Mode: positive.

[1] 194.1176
>30%	194.1176 [precursor] / 178.0499 / 135.0441 [C8H7O2+ (loss of C3H9N)] / 150.0551 [C8H8NO2+ (loss of C3H8)]
5-30%	113.9637 / 131.9743 / 136.0475
<5%	166.0500 / 140.0706 [C7H10NO2+ (loss of C4H6)] / 122.0601 [C7H8NO+ (loss of C4H8O)]
Assignment: Likely formula C11H15NO2 ([M+H]+, ion C11H16NO2+). Confidence 0.73. It comes off at 3.9 min.

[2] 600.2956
>30%	453.2418 [C23H37N2O5S+] / 454.2449
5-30%	242.1208 [C12H20NO2S+] / 350.2148 [C20H32NO2S+] / 282.1517 [C15H24NO2S+] / 344.1402 [C15H24N2O5S+•] / 384.1713 [C18H28N2O5S+•] / 368.2255 [C20H34NO3S+] / 455.2420 / 275.2000 [C18H27O2+]
Assignment: Best ion formula, uncertain: C28H46N3O9S+. This ion alone may not settle the call. Confidence 0.63. It comes off at 3.9 min.

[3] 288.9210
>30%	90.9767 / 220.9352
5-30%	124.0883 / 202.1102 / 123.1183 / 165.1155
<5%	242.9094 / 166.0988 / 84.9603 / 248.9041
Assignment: Likely inorganic or metal-containing ion. Confidence 0.80. It comes off at 3.9 min.

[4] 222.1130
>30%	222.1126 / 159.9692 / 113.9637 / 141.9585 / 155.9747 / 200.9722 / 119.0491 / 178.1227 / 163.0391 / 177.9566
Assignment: Best ion formula, uncertain: C12H16NO3+. This scan alone may not settle the call. Much of the strong signal is not assigned to this ion. It comes off at 3.9 min.

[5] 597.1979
>30%	147.0441 [C9H7O2+]
5-30%	148.0497 / 119.0507 / 207.0681
<5%	401.1285 / 81.0706 [C6H9+] / 433.1561 / 291.1989 / 91.0549
Assignment: Best ion formula, uncertain: C31H33O12+. Confidence 0.50. It comes off at 3.9 min.

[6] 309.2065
>30%	111.0441 [C6H7O2+] / 291.1957 [C18H27O3+ (loss of H2O)] / 153.0929
5-30%	309.2090 [precursor] / 81.0708 [C6H9+] / 273.1876 / 167.1194 / 125.0972 / 95.0863 [C7H11+] / 97.0654 [C6H9O+]
Assignment: Tentatively the lipid FA 18:4;O2 (C18H28O4, [M+H]+). Confidence 0.54. It comes off at 3.9 min.

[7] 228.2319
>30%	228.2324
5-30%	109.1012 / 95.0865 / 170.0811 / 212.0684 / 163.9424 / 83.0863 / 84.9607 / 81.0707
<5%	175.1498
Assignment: Best ion formula, uncertain: C14H30NO+. It comes off at 3.9 min.

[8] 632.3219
>30%	467.2572 [C24H39N2O5S+] / 307.2256 / 468.2601
5-30%	485.2683 [C24H41N2O6S+] / 364.2311 / 231.0432 / 275.2047 [C15H31O2S+] / 469.2566 / 145.0628 / 151.1120 [C10H15O+]
Assignment: Best ion formula, uncertain: C29H50N3O10S+. This scan alone may not settle the call. Confidence 0.67. It comes off at 3.9 min.

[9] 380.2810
>30%	380.2808 [precursor] / 269.1740 [C15H25O4+] / 180.1381 [C11H18NO+] / 149.1326 [C11H17+] / 93.0698 [C7H9+] / 81.0700 [C6H9+]
5-30%	80.9487 / 159.1191 / 107.0865 [C8H11+] / 169.0281
Assignment: Best ion formula, uncertain: C22H38NO4+. The call may need more than this one scan. Confidence 0.60. It comes off at 4.0 min.

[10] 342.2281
>30%	324.2166 [C18H30NO4+ (loss of H2O)] / 147.0441 [C9H7O2+]
5-30%	325.2198 / 264.1957 [C16H26NO2+ (loss of C2H6O3)] / 122.0601 [C7H8NO+] / 296.2227 [C17H30NO3+ (loss of CH2O2)] / 239.0226 / 292.1915 [C17H26NO3+ (loss of CH6O2)] / 167.0727 / 119.0506
Assignment: Best ion formula, uncertain: C18H32NO5+. The call may need more than this one scan. Confidence 0.67. It comes off at 4.0 min.

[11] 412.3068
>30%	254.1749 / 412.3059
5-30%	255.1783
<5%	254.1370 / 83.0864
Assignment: Ranked ion formulas (unconfirmed): C23H42NO5+ (63% of fragment height). It comes off at 4.0 min.

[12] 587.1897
>30%	587.1888 [precursor]
5-30%	167.0701 [C9H11O3+] / 423.1432 / 176.0461 [C10H8O3+•]
<5%	342.1124 / 168.0750 / 140.0692 / 215.0735 / 424.1504 / 547.1642
Assignment: Likely formula C31H32O10 ([M+Na]+, ion C31H32NaO10+). This ion alone may not settle the call. Confidence 0.72. It comes off at 4.0 min.

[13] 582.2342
>30%	147.0441 [C9H7O2+]
5-30%	167.0703 [C9H11O3+] / 383.1490 [C22H23O6+] / 148.0474 / 351.1236 [C21H19O5+] / 119.0493 [C8H7O+] / 217.0895 / 323.1322 [C13H23O9+]
<5%	247.1008 / 384.1603 [C25H22NO3+]
Assignment: Likely formula C31H32O10 ([M+NH4]+, ion C31H36NO10+). Confidence 0.77. It comes off at 4.0 min.

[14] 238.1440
>30%	178.1227 [C11H16NO+ (loss of C2H4O2)] / 238.1438 [precursor]
5-30%	179.1261
<5%	136.1122 [C9H14N+] / 137.0962 / 109.0648
Assignment: Likely formula C13H19NO3 ([M+H]+, ion C13H20NO3+). Confidence 0.77. It comes off at 4.0 min.

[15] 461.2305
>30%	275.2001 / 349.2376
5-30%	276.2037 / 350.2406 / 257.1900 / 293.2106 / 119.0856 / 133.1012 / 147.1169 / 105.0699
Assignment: Small ions: 147.1169 C11H15+, 133.1012 C10H13+, 119.0856 C9H11+, 105.0699 C8H9+. It comes off at 4.0 min.

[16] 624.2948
>30%	624.2922 [precursor] / 495.2499 [C23H40N2NaO6S+] / 496.2525
5-30%	351.1964 / 278.0747 / 221.0542 [C8H10N2NaO4+] / 477.2419 / 579.2722 [C27H44N2NaO8S+ (loss of CH3NO)] / 497.2495 / 606.2938
Assignment: Best ion formula, uncertain: C28H47N3NaO9S+. Likely class: Carboxylic acids and derivatives. Confidence 0.83. It comes off at 4.0 min.

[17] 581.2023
>30%	147.0441 [C9H7O2+] / 209.0808 [C11H13O4+]
5-30%	149.0598 [C9H9O2+] / 177.0551 [C10H9O3+] / 181.0887 / 207.1051 / 153.0929 / 121.0662 / 119.0505 / 417.1632
Assignment: Best ion formula, uncertain: C31H33O11+. Confidence 0.51. It comes off at 4.1 min.

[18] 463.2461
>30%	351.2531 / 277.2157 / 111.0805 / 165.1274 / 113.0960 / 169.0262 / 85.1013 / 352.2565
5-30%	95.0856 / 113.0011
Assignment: Small ions: 95.0856 C7H11+, 85.1013 C6H13+. It comes off at 4.1 min.

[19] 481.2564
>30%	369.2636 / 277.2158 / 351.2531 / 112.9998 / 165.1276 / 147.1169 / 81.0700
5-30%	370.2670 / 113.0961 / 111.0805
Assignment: Small ions: 147.1169 C11H15+, 81.0700 C6H9+. It comes off at 4.1 min.

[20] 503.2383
>30%	391.2455 [C21H36NaO5+] / 503.2385 [precursor]
5-30%	392.2488 / 134.9819 [CH5NaO4P+] / 335.2188 [C18H32NaO4+] / 393.2579
<5%	391.1992 / 409.2651
Assignment: Best ion formula, uncertain: C22H41NaO9P+. Confidence 0.66. It comes off at 4.1 min.

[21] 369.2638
>30%	124.0869 / 147.1170 [C11H15+] / 369.2635 [precursor] / 81.0709 [C6H9+] / 277.2157 [C18H29O2+ (loss of C3H8O3)]
5-30%	83.0858 [C6H11+] / 99.0805 [C6H11O+] / 165.1278 [C11H17O+] / 147.0445 [C9H7O2+] / 121.1015 [C9H13+]
Assignment: Best ion formula, uncertain: C21H37O5+. Confidence 0.80. It comes off at 4.1 min.

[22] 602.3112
>30%	455.2574 [C23H39N2O5S+] / 456.2606
5-30%	242.1209 [C12H20NO2S+] / 352.2306 [C20H34NO2S+] / 344.1399 [C15H24N2O5S+•] / 231.0436 / 457.2583 / 116.0166 [C4H6NOS+] / 527.2792 [C26H43N2O7S+ (loss of C2H5NO2)]
<5%	81.0700 [C6H9+]
Assignment: Best ion formula, uncertain: C28H48N3O9S+. Likely class: Carboxylic acids and derivatives. This ion alone may not settle the call. Confidence 0.81. It comes off at 4.1 min.

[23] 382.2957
>30%	382.2955 [precursor] / 254.1751 [C14H24NO3+]
5-30%	255.1786
<5%	182.1538 [C11H20NO+] / 295.2319 / 254.1378
Assignment: Best ion formula, uncertain: C22H40NO4+. This scan alone may not settle the call. Confidence 0.78. It comes off at 4.1 min.

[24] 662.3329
>30%	515.2784 / 137.0961 [C9H13O+] / 483.2527 / 179.0485 / 380.2257 / 516.2820 / 162.0221 [C5H8NO3S+]
5-30%	233.0593 / 348.1993 [C20H30NO2S+] / 76.0218 [C2H6NS+]
Assignment: Best ion formula, uncertain: C30H52N3O11S+. Confidence 0.77. It comes off at 4.1 min.

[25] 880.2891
>30%	177.0547 [C10H9O3+]
5-30%	145.0284 [C9H5O2+] / 109.0285 [C6H5O2+] / 169.0496 [C8H9O4+] / 178.0581 / 127.0390 [C6H7O3+] / 345.0970 [C18H17O7+]
<5%	303.0858 [C16H15O6+]
Assignment: [M+NH4]+ of C40H46O21; a weak lead is COc1cc(C=CC(=O)OCC2OC(COC(C)=O)(OC3OC(COC(C)=O)C(O)C(OC(C)=O)C3OC(C)=O)C(OC(=O)C=Cc3ccc(O)c(OC)c3)C2O)ccc1O or something close to it. Likely class: Carboxylic acids and derivatives. Confidence 0.53. It comes off at 4.1 min.
Chance of each structure for C40H46O21 [M+NH4]+: COc1cc(C=CC(=O)OCC2OC(COC(C)=O)(OC3OC(COC(C)=O)C(OC(C)=O)C(O)C3OC(C)=O)C(OC(=O)C=Cc3ccc(O)c(OC)c3)C2O)ccc1O (0.30); COc1cc(C=CC(=O)OCC2OC(COC(C)=O)(OC3OC(COC(C)=O)C(O)C(OC(C)=O)C3OC(C)=O)C(OC(=O)C=Cc3ccc(O)c(OC)c3)C2O)ccc1O (0.19); COc1cc(C=CC(=O)OCC2OC(COC(C)=O)(OC3OC(COC(C)=O)C(OC(C)=O)C(OC(C)=O)C3O)C(OC(=O)C=Cc3ccc(O)c(OC)c3)C2O)ccc1O (0.09); none of these (0.42)

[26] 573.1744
>30%	573.1755 [precursor] / 202.0630 [C12H10O3+•] / 230.0552 [C11H11NaO4+•] / 393.1017
5-30%	409.1317 / 109.1024 / 93.0704 [C7H9+] / 81.0706 [C6H9+] / 95.0862 [C7H11+] / 208.8098
Assignment: Best ion formula, uncertain: C30H30NaO10+. Confidence 0.77. It comes off at 4.1 min.

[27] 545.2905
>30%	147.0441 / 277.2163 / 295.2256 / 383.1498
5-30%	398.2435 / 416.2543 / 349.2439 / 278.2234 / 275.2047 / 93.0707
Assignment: Small ions: 93.0707 C7H9+. It comes off at 4.1 min.

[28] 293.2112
>30%	293.2103 [precursor] / 95.0492 [C6H7O+] / 275.1996 [C18H27O2+ (loss of H2O)]
5-30%	90.9776 / 163.1139 / 81.0708 [C6H9+] / 151.1138 / 95.0865 [C7H11+] / 223.1364 / 153.0928
Assignment: Ion formula C18H29O3+; adduct and structure open. This scan alone may not settle the call. Confidence 0.98. It comes off at 4.1 min.

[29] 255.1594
>30%	195.1380 [C12H19O2+ (loss of C2H4O2)]
5-30%	109.1012 [C8H13+] / 196.1414 / 149.1326 [C11H17+] / 139.0754 [C8H11O2+] / 151.1483 [C11H19+] / 167.1432 [C11H19O+ (loss of C3H4O3)] / 255.1588 [precursor] / 137.0962 [C9H13O+] / 232.9281
Assignment: Likely formula C14H22O4 ([M+H]+, ion C14H23O4+). Confidence 0.89. It comes off at 4.2 min.

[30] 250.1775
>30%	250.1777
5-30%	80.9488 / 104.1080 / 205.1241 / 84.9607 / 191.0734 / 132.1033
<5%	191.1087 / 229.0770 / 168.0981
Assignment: Ion formula C13H25NNaO2+; adduct and structure open. This ion alone may not settle the call. It comes off at 4.2 min.

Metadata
Organism: Zea mays
Instrument: Q-Exactive
Preparation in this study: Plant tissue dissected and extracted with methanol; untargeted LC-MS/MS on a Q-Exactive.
Treatment: untreated control
Extract: methanol
Material: corn plant tissue
Title: Corn-Bacillus Interaction V
Tags: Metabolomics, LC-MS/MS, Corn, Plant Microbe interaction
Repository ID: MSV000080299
